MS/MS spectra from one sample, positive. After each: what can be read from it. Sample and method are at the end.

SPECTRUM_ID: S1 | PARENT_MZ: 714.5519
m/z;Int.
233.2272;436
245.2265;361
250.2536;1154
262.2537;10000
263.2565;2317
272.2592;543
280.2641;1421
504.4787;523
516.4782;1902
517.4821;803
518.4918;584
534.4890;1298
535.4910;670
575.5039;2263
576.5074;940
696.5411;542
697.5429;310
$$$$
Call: Tentatively the lipid HexCer 34:2;O3 (C40H75NO9, [M+H]+). (p = 0.54). Retention 593 s.
Fragment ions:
696.5411 C40H74NO8+ loss of H2O
575.5039 C37H67O4+
535.4910 C38H63O+
534.4890 C34H64NO3+
516.4782 C34H62NO2+
504.4787 C33H62NO2+
280.2641 C18H34NO+
272.2592 C16H34NO2+
262.2537 C18H32N+
250.2536 C17H32N+
233.2272 C17H29+

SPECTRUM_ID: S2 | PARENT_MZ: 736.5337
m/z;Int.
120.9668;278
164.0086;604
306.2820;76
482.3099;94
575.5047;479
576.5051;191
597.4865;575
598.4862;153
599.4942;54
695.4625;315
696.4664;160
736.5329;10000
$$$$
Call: Tentative composition C40H75NNaO9+. This scan alone may not settle the call. (p = 0.82). Retention 595 s.
Fragment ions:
736.5329 precursor
598.4862 C38H64NO4+
597.4865 C37H66NaO4+
482.3099 C24H45NNaO7+
164.0086 C6H5NaO4+•

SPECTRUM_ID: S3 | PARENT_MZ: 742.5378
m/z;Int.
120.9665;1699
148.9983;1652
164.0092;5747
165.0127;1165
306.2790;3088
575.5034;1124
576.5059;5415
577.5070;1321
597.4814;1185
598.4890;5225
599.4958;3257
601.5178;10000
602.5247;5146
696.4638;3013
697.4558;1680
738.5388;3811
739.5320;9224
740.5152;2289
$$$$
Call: Tentative composition C39H78NNaO8P+. This scan alone may not settle the call. (p = 0.79). Retention 597 s.
Fragment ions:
601.5178 C37H70NaO4+
164.0092 C2H8NNaO4P+
148.9983 C2H7NaO4P+

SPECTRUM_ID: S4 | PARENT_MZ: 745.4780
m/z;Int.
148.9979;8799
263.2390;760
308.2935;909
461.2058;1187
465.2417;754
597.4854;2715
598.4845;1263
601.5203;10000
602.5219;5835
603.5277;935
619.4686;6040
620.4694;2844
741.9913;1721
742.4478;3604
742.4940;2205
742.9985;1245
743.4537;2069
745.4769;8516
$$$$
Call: Tentative composition C41H71NaO8P+. (p = 0.61). Retention 602 s.
Candidates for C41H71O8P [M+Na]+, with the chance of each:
CCC=CCC=CCC=CCCCCCCCC(=O)OC(COC(=O)CCCCCCCC=CCC=CCCCCC)COP(=O)(O)OCC: 48%
none of these: 52%
Fragment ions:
745.4769 precursor
597.4854 C37H66NaO4+
465.2417 C25H38O6P+
148.9979 C2H7NaO4P+

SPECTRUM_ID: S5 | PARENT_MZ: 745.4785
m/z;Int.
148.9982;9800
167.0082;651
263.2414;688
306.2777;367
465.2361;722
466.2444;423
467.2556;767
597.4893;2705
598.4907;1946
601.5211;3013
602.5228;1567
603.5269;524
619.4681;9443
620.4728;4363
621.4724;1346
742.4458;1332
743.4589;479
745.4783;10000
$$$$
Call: Tentative composition C41H71NaO8P+. (p = 0.61). Retention 608 s.
Candidates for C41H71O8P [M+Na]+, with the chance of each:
CCC=CCC=CCC=CCCCCCCCC(=O)OC(COC(=O)CCCCCCCC=CCC=CCCCCC)COP(=O)(O)OCC: 48%
none of these: 52%
Fragment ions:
745.4783 precursor
601.5211 C39H69O4+
467.2556 C23H41NaO6P+
167.0082 C2H9NaO5P+
148.9982 C2H7NaO4P+

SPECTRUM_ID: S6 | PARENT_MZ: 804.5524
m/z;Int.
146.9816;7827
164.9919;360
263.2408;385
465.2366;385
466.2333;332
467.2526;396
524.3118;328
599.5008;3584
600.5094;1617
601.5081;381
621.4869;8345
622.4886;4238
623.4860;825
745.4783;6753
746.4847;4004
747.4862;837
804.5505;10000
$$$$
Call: Tentatively the lipid PC 36:4 (C44H80NO8P, [M+Na]+). (p = 0.59). Retention 610 s.
Fragment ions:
804.5505 precursor
745.4783 C41H71NaO8P+ loss of C3H9N
600.5094 C33H72NNaO4P+
146.9816 C2H5NaO4P+

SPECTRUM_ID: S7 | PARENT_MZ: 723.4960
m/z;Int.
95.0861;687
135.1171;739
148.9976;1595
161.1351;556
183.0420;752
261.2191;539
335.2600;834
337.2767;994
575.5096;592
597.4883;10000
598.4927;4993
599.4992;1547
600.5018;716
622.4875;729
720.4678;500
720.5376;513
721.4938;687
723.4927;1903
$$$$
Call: Tentative composition C41H72O8P+. Another ion of the same compound would help confirm this. Retention 610 s.

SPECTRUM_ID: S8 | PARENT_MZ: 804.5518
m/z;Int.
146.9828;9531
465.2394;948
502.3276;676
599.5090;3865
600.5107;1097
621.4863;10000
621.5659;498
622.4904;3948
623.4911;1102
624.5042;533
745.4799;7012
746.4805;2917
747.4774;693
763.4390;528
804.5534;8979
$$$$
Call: Tentatively the lipid PC 36:4 (C44H80NO8P, [M+Na]+). (p = 0.59). Retention 612 s.
Fragment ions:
804.5534 precursor
745.4799 C41H71NaO8P+ loss of C3H9N
599.5090 C42H65NO+•
502.3276 C24H50NNaO6P+
465.2394 C23H39NaO6P+
146.9828 C2H5NaO4P+

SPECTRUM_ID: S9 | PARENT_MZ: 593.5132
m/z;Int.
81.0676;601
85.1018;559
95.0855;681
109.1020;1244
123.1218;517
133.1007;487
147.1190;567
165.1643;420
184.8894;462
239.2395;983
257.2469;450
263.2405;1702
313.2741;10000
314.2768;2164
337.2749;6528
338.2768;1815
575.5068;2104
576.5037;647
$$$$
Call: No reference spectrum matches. Formula: undetermined. Low-mass fragments fit 109.1020 C8H13+, 95.0855 C7H11+, 85.1018 C6H13+. Retention 633 s.

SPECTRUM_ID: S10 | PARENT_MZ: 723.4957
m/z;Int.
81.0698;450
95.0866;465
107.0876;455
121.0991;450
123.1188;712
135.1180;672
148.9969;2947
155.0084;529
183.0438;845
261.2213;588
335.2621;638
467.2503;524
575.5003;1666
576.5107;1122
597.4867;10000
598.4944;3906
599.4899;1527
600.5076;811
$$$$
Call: C41H72O8P+; most likely C41H71O8P as [M+H]+. No structure assigned. Retention 642 s.

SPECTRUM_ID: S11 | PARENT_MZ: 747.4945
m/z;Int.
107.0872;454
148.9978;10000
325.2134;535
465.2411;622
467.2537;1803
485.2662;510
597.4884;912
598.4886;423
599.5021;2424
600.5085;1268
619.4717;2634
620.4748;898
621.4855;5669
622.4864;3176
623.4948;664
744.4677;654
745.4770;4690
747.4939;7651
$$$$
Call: [M+Na]+ of C41H73O8P; a weak lead is CCCCCC=CCC=CCCCCCCCC(=O)OCC(COP(=O)(O)OCC)OC(=O)CCCCCCCC=CCC=CCCCCC or something close to it. Class: Glycerophospholipids. (p = 0.51). Retention 672 s.
Candidates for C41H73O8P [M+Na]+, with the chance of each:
CCCCCC=CCC=CCCCCCCCC(=O)OCC(COP(=O)(O)OCC)OC(=O)CCCCCCCC=CCC=CCCCCC: 51%
CCCC=CCC=CCCCCCCCC(=O)OCC(COP(=O)(O)OCC)OC(=O)CCCCCCCCCC=CCC=CCCCCC: 7%
CCCCC=CCC=CCCCCCCCC(=O)OCC(COP(=O)(O)OCC)OC(=O)CCCCCCCC=CCC=CCCCCCC: 3%
none of these: 39%
Fragment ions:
747.4939 precursor
599.5021 C37H68NaO4+
485.2662 C23H43NaO7P+
467.2537 C23H41NaO6P+
465.2411 C25H38O6P+
148.9978 C2H7NaO4P+

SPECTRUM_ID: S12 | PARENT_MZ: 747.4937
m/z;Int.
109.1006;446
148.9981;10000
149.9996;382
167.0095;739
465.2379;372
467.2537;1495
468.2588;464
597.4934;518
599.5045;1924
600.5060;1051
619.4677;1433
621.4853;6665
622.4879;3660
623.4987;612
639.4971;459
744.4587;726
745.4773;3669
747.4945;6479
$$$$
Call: [M+Na]+ of C41H73O8P; a weak lead is CCCCCC=CCC=CCCCCCCCC(=O)OCC(COP(=O)(O)OCC)OC(=O)CCCCCCCC=CCC=CCCCCC or something close to it. Class: Glycerophospholipids. (p = 0.51). Retention 675 s.
Candidates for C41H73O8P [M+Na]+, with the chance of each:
CCCCCC=CCC=CCCCCCCCC(=O)OCC(COP(=O)(O)OCC)OC(=O)CCCCCCCC=CCC=CCCCCC: 51%
CCCC=CCC=CCCCCCCCC(=O)OCC(COP(=O)(O)OCC)OC(=O)CCCCCCCCCC=CCC=CCCCCC: 7%
CCCCC=CCC=CCCCCCCCC(=O)OCC(COP(=O)(O)OCC)OC(=O)CCCCCCCC=CCC=CCCCCCC: 3%
none of these: 39%
Fragment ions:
747.4945 precursor
639.4971 C39H68NaO5+
467.2537 C23H41NaO6P+
167.0095 C2H9NaO5P+
148.9981 C2H7NaO4P+
109.1006 C8H13+

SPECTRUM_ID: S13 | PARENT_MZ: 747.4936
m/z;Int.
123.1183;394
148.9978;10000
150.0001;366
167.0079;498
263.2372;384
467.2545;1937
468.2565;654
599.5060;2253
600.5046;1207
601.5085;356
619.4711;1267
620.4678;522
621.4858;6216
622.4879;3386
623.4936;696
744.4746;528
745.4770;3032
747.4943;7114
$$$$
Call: [M+Na]+ of C41H73O8P; a weak lead is CCCCCC=CCC=CCCCCCCCC(=O)OCC(COP(=O)(O)OCC)OC(=O)CCCCCCCC=CCC=CCCCCC or something close to it. Class: Glycerophospholipids. (p = 0.52). Retention 677 s.
Candidates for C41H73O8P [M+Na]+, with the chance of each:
CCCCCC=CCC=CCCCCCCCC(=O)OCC(COP(=O)(O)OCC)OC(=O)CCCCCCCC=CCC=CCCCCC: 52%
CCCC=CCC=CCCCCCCCC(=O)OCC(COP(=O)(O)OCC)OC(=O)CCCCCCCCCC=CCC=CCCCCC: 7%
CCCCC=CCC=CCCCCCCCC(=O)OCC(COP(=O)(O)OCC)OC(=O)CCCCCCCC=CCC=CCCCCCC: 3%
none of these: 38%
Fragment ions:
747.4943 precursor
599.5060 C39H67O4+
467.2545 C23H41NaO6P+
167.0079 C2H9NaO5P+
148.9978 C2H7NaO4P+

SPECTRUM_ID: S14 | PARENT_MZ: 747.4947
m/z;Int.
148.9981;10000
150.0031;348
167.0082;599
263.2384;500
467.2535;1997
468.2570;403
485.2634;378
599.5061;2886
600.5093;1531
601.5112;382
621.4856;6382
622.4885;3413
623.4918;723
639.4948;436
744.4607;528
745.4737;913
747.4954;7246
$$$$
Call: [M+Na]+ of C41H73O8P; a weak lead is CCCCCC=CCC=CCCCCCCCC(=O)OCC(COP(=O)(O)OCC)OC(=O)CCCCCCCC=CCC=CCCCCC or something close to it. Class: Glycerophospholipids. (p = 0.52). Retention 686 s.
Candidates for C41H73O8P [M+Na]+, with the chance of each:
CCCCCC=CCC=CCCCCCCCC(=O)OCC(COP(=O)(O)OCC)OC(=O)CCCCCCCC=CCC=CCCCCC: 52%
CCCC=CCC=CCCCCCCCC(=O)OCC(COP(=O)(O)OCC)OC(=O)CCCCCCCCCC=CCC=CCCCCC: 7%
CCCCC=CCC=CCCCCCCCC(=O)OCC(COP(=O)(O)OCC)OC(=O)CCCCCCCC=CCC=CCCCCCC: 3%
none of these: 38%
Fragment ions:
747.4954 precursor
599.5061 C39H67O4+
467.2535 C23H41NaO6P+
263.2384 C18H31O+
167.0082 C2H9NaO5P+
148.9981 C2H7NaO4P+

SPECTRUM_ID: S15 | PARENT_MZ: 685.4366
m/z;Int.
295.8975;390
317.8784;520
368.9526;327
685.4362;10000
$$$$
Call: Ion formula C42H63NaO4P+; adduct and structure open. Another ion of the same compound would help confirm this. Retention 700 s.

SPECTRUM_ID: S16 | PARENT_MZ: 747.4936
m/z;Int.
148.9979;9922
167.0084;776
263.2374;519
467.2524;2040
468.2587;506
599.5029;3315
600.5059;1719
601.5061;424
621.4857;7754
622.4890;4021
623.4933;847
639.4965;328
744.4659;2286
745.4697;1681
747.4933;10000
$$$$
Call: [M+Na]+ of C41H73O8P; a weak lead is CCCCCC=CCC=CCCCCCCCC(=O)OCC(COP(=O)(O)OCC)OC(=O)CCCCCCCC=CCC=CCCCCC or something close to it. Class: Glycerophospholipids. (p = 0.52). Retention 718 s.
Candidates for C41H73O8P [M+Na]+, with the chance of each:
CCCCCC=CCC=CCCCCCCCC(=O)OCC(COP(=O)(O)OCC)OC(=O)CCCCCCCC=CCC=CCCCCC: 52%
CCCC=CCC=CCCCCCCCC(=O)OCC(COP(=O)(O)OCC)OC(=O)CCCCCCCCCC=CCC=CCCCCC: 7%
CCCCC=CCC=CCCCCCCCC(=O)OCC(COP(=O)(O)OCC)OC(=O)CCCCCCCC=CCC=CCCCCCC: 3%
none of these: 38%
Fragment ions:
747.4933 precursor
599.5029 C37H68NaO4+
263.2374 C18H31O+
167.0084 C2H9NaO5P+
148.9979 C2H7NaO4P+

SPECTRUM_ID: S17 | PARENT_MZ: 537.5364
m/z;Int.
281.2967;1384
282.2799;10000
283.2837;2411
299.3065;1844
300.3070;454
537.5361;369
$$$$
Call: [M+H]+ of C34H68N2O2; a weak lead is N-[2-(hexadecanoylamino)ethyl]hexadecanamide, CCCCCCCCCCCCCCCC(=O)NCCNC(=O)CCCCCCCCCCCCCCC or something close to it. Class: Fatty Acyls. (p = 0.68). Retention 718 s.
Candidates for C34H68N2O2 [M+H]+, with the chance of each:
N-[2-(hexadecanoylamino)ethyl]hexadecanamide, CCCCCCCCCCCCCCCC(=O)NCCNC(=O)CCCCCCCCCCCCCCC: 68%
none of these: 32%
Fragment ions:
537.5361 precursor
299.3065 C18H39N2O+
282.2799 C18H36NO+
281.2967 C18H37N2+

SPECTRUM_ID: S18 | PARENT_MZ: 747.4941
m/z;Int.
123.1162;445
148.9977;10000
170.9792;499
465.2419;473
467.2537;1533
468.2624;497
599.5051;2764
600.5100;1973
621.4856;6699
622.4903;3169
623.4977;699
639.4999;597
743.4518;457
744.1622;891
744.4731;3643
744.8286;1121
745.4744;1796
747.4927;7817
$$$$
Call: C41H73NaO8P+; most likely C41H73O8P as [M+Na]+. No structure assigned. Class: Glycerophospholipids. (p = 0.95). Retention 749 s.
Candidates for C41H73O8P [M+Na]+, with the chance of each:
CCC=CCC=CCC=CCCCCCCCC(=O)OC(COC(=O)CCCCCCCC=CCCCCCCCC)COP(=O)(O)OCC: 24%
CCCC=CCC=CCCCCCCCC(=O)OCC(COP(=O)(O)OCC)OC(=O)CCCCCCCCCC=CCC=CCCCCC: 7%
none of these: 69%
Fragment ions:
747.4927 precursor
467.2537 C23H41NaO6P+
465.2419 C25H38O6P+
148.9977 C2H7NaO4P+

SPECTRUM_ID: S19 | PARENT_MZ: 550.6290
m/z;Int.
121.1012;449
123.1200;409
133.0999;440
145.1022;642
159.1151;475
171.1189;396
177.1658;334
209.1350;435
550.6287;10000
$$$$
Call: Tentative composition C38H80N+. Retention 779 s.

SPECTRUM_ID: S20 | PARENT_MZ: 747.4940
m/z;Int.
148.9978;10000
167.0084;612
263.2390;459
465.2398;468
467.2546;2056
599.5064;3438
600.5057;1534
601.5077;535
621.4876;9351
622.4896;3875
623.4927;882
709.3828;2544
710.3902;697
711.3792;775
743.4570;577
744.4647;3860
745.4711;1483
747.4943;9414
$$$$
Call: C41H73NaO8P+; most likely C41H73O8P as [M+Na]+. No structure assigned. Class: Glycerophospholipids. (p = 0.94). Retention 782 s.
Candidates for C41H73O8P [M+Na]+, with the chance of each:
CCC=CCC=CCC=CCCCCCCCC(=O)OC(COC(=O)CCCCCCCC=CCCCCCCCC)COP(=O)(O)OCC: 24%
CCCC=CCC=CCCCCCCCC(=O)OCC(COP(=O)(O)OCC)OC(=O)CCCCCCCCCC=CCC=CCCCCC: 7%
none of these: 69%
Fragment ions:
747.4943 precursor
599.5064 C39H67O4+
467.2546 C23H41NaO6P+
465.2398 C23H39NaO6P+
167.0084 C2H9NaO5P+
148.9978 C2H7NaO4P+

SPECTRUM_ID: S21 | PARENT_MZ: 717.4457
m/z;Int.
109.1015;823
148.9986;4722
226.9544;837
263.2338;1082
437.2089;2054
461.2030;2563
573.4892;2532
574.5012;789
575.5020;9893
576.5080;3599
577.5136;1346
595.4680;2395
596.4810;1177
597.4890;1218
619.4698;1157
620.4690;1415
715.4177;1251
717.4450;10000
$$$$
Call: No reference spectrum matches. Formula: undetermined. Precursor loses H3PO4 to 619.4698. Low-mass fragments fit 109.1015 C8H13+. Retention 787 s.

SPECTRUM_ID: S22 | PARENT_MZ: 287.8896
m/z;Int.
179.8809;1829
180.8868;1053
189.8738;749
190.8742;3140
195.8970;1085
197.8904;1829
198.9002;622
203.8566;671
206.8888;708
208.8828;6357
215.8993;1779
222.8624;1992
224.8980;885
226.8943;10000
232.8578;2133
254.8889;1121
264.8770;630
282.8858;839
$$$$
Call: Reads as inorganic or metal-containing ion. (p = 0.80). Retention 799 s.

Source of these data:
Source given for the study: food metagenome
MS platform: maXis
Preparation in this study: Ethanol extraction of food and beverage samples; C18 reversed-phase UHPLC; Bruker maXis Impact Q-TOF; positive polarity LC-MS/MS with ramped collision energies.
Material: food and beverage
Method: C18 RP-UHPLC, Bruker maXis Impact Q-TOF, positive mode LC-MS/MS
Extract: ethanol
Data set: Global Foodomics dataset 3500
MassIVE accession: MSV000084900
